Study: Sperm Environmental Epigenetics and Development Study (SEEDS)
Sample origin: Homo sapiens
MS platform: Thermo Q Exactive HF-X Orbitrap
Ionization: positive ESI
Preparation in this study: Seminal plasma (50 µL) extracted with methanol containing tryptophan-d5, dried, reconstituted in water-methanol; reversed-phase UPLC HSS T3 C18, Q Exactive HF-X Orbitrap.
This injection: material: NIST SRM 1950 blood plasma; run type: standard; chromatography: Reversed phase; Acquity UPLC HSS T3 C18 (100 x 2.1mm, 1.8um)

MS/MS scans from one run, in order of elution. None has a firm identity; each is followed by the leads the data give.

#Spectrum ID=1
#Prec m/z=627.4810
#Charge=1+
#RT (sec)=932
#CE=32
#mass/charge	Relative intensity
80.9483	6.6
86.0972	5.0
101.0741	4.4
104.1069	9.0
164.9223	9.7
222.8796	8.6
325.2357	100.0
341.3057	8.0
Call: Likely the lipid MG 14:0 (C17H34O4, [2M+Na]+). This ion alone may not settle the call.
Annotated peaks: 325.2357 C17H34NaO4+ | 341.3057 C21H41O3+

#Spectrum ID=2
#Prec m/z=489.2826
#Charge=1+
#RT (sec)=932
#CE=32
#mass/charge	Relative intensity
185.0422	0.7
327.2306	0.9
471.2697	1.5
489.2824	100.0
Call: Likely formula C26H42O7 ([M+Na]+, ion C26H42NaO7+). Likely class: Prenol lipids.
Annotated peaks: 185.0422 C6H10NaO5+ | 327.2306 C20H32NaO2+ | 489.2824 precursor

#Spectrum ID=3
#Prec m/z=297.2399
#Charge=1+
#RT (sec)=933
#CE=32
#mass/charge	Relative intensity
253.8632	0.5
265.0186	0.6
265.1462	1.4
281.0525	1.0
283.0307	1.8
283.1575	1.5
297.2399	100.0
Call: Reads as siloxane background ion. A better scan would help confirm this.

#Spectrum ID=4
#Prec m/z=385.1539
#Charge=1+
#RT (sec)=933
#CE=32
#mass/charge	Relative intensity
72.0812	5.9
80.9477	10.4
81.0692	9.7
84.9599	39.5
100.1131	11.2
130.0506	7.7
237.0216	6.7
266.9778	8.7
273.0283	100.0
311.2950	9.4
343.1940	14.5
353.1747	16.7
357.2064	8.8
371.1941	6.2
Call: [M+Na]+ of C20H27O4P, probably 2-Ethylhexyl diphenyl phosphate, CCCCC(CC)COP(=O)(Oc1ccccc1)Oc1ccccc1.
Annotated peaks: 81.0692 C6H9+ | 273.0283 C12H11NaO4P+
Candidates for C20H27O4P [M+Na]+, with the chance of each: 2-Ethylhexyl diphenyl phosphate, CCCCC(CC)COP(=O)(Oc1ccccc1)Oc1ccccc1 (81%) | not listed (19%)

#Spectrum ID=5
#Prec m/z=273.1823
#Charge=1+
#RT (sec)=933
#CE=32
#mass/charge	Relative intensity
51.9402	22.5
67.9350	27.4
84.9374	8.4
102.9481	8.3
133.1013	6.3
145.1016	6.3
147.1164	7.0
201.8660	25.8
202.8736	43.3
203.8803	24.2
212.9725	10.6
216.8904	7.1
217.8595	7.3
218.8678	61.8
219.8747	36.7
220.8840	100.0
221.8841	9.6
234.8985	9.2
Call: Reads as inorganic or metal-containing ion. The spectrum may be mixed.

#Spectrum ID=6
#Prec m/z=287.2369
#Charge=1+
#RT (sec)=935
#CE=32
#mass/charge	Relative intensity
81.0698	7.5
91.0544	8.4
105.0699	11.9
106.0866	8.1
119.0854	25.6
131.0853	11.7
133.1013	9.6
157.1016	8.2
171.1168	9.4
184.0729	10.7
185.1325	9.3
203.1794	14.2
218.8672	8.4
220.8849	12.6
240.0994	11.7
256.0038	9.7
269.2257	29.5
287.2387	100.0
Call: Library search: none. Formula: undetermined. Losses from the precursor: H2O to 269.2257. Small ions: 171.1168 C13H15+, 157.1016 C12H13+, 133.1013 C10H13+, 131.0853 C10H11+, 119.0854 C9H11+, 105.0699 C8H9+, 91.0544 C7H7+, 81.0698 C6H9+.

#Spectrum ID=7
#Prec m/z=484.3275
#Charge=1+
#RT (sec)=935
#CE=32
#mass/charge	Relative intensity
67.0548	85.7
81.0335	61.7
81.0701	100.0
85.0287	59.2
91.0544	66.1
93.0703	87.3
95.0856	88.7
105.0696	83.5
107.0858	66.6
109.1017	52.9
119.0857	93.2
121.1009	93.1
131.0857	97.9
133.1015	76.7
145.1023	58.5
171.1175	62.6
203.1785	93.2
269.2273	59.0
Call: Likely formula C26H42O7 ([M+NH4]+, ion C26H46NO7+).
Annotated peaks: 67.0548 C5H7+ | 81.0335 C5H5O+ | 81.0701 C6H9+ | 85.0287 C4H5O2+ | 91.0544 C7H7+ | 93.0703 C7H9+ | 95.0856 C7H11+ | 105.0696 C8H9+ | 107.0858 C8H11+ | 109.1017 C8H13+ | 119.0857 C9H11+ | 121.1009 C9H13+ | 131.0857 C10H11+ | 133.1015 C10H13+ | 145.1023 C11H13+ | 171.1175 C13H15+

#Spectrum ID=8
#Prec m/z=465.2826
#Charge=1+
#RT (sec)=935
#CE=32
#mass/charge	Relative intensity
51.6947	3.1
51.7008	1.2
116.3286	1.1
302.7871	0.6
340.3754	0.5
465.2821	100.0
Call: Ion formula probably C24H42NaO7+. A better scan would help confirm this.

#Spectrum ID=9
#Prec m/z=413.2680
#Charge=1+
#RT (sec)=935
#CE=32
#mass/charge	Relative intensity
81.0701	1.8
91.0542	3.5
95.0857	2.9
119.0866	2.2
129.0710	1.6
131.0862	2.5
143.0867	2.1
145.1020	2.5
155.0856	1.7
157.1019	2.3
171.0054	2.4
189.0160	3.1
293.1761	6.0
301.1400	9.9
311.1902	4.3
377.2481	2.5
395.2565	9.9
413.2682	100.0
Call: The ion is C26H37O4+. A better scan would help confirm this.

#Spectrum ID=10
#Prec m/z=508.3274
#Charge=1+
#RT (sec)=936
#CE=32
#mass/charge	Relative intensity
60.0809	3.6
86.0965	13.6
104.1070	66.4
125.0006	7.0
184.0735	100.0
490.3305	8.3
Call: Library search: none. Formula: undetermined. Small ions: 104.1070 C5H14NO+, 86.0965 C5H12N+.

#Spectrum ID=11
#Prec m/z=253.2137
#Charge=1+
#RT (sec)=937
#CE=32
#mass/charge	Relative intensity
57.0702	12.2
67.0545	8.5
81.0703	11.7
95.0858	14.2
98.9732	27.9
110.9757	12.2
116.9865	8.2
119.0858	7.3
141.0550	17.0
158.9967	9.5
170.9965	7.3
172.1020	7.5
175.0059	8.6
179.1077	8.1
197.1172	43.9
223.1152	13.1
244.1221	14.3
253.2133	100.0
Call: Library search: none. Formula: undetermined. Small ions: 57.0702 C4H9+.

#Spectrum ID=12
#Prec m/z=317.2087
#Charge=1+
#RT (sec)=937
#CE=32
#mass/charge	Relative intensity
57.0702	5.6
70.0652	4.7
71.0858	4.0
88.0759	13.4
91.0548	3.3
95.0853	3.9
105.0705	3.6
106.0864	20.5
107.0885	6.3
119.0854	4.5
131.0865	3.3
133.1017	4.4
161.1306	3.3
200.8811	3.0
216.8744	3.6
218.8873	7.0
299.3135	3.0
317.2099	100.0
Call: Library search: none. Formula: undetermined. Small ions: 133.1017 C10H13+, 119.0854 C9H11+, 106.0864 C4H12NO2+, 105.0705 C8H9+, 95.0853 C7H11+, 91.0548 C7H7+, 88.0759 C4H10NO+, 71.0858 C5H11+, 70.0652 C4H8N+, 57.0702 C4H9+.

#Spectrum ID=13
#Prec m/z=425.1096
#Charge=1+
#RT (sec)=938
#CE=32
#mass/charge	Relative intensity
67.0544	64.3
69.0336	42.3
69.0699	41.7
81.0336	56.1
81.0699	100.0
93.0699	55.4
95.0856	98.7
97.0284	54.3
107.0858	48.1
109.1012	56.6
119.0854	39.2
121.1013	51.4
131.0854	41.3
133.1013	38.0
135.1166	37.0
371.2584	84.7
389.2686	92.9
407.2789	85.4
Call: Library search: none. Formula: undetermined. Small ions: 135.1166 C10H15+, 133.1013 C10H13+, 131.0854 C10H11+, 121.1013 C9H13+, 119.0854 C9H11+, 109.1012 C8H13+, 107.0858 C8H11+, 97.0284 C5H5O2+, 95.0856 C7H11+, 93.0699 C7H9+, 81.0699 C6H9+, 81.0336 C5H5O+, 69.0699 C5H9+, 69.0336 C4H5O+, 67.0544 C5H7+. The spectrum may be mixed.

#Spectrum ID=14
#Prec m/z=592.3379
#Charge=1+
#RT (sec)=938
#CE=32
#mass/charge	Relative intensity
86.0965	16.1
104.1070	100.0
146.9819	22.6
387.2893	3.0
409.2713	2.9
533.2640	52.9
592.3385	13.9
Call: Tentatively the lipid LPC 22:5 (C30H52NO7P, [M+Na]+).
Annotated peaks: 86.0965 C5H12N+ | 104.1070 C5H14NO+ | 146.9819 C2H5NaO4P+ | 533.2640 C27H43NaO7P+ | 592.3385 precursor

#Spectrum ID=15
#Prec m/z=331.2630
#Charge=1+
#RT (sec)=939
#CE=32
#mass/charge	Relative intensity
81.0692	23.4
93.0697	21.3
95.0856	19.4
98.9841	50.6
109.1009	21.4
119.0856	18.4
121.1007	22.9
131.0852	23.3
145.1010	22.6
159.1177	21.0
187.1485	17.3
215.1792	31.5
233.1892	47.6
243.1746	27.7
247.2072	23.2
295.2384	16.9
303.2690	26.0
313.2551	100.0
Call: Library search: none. Formula: undetermined. Losses from the precursor: CO to 303.2690. Small ions: 145.1010 C11H13+, 131.0852 C10H11+, 119.0856 C9H11+, 109.1009 C8H13+, 95.0856 C7H11+, 93.0697 C7H9+.

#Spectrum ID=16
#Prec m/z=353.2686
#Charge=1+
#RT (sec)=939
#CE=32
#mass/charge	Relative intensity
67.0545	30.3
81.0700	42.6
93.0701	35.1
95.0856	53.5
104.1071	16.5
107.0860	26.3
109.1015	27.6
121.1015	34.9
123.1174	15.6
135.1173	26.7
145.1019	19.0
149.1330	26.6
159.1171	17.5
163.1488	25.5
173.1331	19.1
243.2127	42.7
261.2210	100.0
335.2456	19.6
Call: Tentatively the lipid MG 18:3 (C21H36O4, [M+H]+).
Annotated peaks: 67.0545 C5H7+ | 81.0700 C6H9+ | 93.0701 C7H9+ | 95.0856 C7H11+ | 107.0860 C8H11+ | 109.1015 C8H13+ | 121.1015 C9H13+ | 123.1174 C9H15+ | 135.1173 C10H15+ | 145.1019 C11H13+ | 149.1330 C11H17+ | 159.1171 C12H15+ | 163.1488 C12H19+ | 173.1331 C13H17+ | 261.2210 C18H29O+

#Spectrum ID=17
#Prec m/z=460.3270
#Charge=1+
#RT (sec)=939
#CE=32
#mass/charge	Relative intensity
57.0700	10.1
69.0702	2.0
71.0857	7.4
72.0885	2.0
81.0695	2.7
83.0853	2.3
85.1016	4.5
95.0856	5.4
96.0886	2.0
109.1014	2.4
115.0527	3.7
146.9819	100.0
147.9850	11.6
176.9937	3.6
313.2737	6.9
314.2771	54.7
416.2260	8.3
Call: The ion is C24H46NO7+. A better scan would help confirm this.

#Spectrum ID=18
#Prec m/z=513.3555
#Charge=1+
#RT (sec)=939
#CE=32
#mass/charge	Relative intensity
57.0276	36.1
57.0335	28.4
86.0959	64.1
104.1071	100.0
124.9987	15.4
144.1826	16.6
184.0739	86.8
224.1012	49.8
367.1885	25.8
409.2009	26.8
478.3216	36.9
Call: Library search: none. Formula: undetermined. Small ions: 104.1071 C5H14NO+, 57.0335 C3H5O+. The spectrum may be mixed.

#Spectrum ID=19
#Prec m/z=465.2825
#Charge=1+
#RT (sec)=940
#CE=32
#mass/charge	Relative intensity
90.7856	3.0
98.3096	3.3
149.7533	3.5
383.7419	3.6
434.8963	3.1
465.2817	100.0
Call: Ion formula probably C24H42NaO7+. A better scan would help confirm this.

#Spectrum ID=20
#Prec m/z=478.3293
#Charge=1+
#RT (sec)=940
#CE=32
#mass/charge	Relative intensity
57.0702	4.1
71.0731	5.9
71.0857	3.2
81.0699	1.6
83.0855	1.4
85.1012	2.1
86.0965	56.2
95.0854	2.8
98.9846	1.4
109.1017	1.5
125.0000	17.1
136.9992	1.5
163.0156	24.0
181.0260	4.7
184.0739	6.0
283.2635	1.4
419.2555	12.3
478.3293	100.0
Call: Likely the lipid LPC 16:0 (C24H50NO7P, [M+H-H2O]+).
Annotated peaks: 57.0702 C4H9+ | 71.0857 C5H11+ | 86.0965 C5H12N+ | 95.0854 C7H11+ | 125.0000 C2H6O4P+ | 163.0156 C5H8O4P+ | 181.0260 C5H10O5P+ | 184.0739 C5H15NO4P+ | 419.2555 C21H40O6P+ | 478.3293 precursor

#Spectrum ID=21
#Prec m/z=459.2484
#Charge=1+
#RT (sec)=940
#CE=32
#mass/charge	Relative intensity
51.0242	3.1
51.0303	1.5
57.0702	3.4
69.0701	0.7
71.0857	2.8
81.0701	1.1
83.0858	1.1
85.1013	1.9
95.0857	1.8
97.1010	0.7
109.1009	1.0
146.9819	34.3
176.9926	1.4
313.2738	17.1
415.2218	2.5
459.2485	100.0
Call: Ion formula probably C21H41NaO7P+. Likely class: Glycerophospholipids.
Annotated peaks: 57.0702 C4H9+ | 71.0857 C5H11+ | 85.1013 C6H13+ | 95.0857 C7H11+ | 146.9819 C2H5NaO4P+ | 313.2738 C19H37O3+ | 415.2218 C19H37NaO6P+ | 459.2485 precursor
Candidates for C21H41O7P [M+Na]+, with the chance of each: CCCCCCCCCCCCCCCC(=O)OCC(O)COP1(=O)OCCO1 (in silico) (12%) | not listed (88%)

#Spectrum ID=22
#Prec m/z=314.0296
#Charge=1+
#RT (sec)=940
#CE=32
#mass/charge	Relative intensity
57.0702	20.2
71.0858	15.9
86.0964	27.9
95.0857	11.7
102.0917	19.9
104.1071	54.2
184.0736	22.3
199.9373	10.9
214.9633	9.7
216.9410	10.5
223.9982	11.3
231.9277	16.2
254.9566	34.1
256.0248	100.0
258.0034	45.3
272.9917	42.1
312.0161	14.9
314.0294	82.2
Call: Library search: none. Formula: undetermined. Losses from the precursor: C3H9N to 254.9566. Small ions: 104.1071 C5H14NO+, 102.0917 C5H12NO+, 95.0857 C7H11+, 86.0964 C5H12N+, 71.0858 C5H11+, 57.0702 C4H9+.

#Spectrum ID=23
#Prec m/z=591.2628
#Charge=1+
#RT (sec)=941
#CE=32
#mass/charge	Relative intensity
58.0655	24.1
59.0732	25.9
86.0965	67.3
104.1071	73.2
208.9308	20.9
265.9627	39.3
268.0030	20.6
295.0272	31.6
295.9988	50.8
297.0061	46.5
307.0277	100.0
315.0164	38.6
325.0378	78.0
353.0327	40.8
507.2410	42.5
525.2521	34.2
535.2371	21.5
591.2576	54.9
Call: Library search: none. Formula: undetermined. Small ions: 104.1071 C5H14NO+, 86.0965 C5H12N+, 58.0655 C3H8N+.

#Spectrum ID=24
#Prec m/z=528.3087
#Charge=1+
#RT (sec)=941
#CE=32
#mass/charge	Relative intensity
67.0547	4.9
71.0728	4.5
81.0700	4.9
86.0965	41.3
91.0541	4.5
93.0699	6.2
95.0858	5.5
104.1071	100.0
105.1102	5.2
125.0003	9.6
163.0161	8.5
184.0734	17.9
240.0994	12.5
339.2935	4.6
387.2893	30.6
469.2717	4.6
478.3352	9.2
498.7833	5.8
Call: Ion formula probably C27H47NO7P+.
Annotated peaks: 67.0547 C5H7+ | 81.0700 C6H9+ | 86.0965 C5H12N+ | 91.0541 C7H7+ | 93.0699 C7H9+ | 95.0858 C7H11+ | 104.1071 C5H14NO+ | 125.0003 C2H6O4P+ | 163.0161 C5H8O4P+ | 184.0734 C5H15NO4P+ | 240.0994 C8H19NO5P+ | 387.2893 C25H39O3+ | 469.2717 C25H42O6P+

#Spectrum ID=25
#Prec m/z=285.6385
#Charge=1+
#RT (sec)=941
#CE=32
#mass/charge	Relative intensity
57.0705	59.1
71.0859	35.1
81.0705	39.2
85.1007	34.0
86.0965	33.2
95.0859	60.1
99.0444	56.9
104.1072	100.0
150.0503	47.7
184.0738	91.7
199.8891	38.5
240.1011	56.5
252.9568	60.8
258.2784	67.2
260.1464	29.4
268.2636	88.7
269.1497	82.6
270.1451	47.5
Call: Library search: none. Formula: undetermined. Small ions: 81.0705 C6H9+, 71.0859 C5H11+, 57.0705 C4H9+.
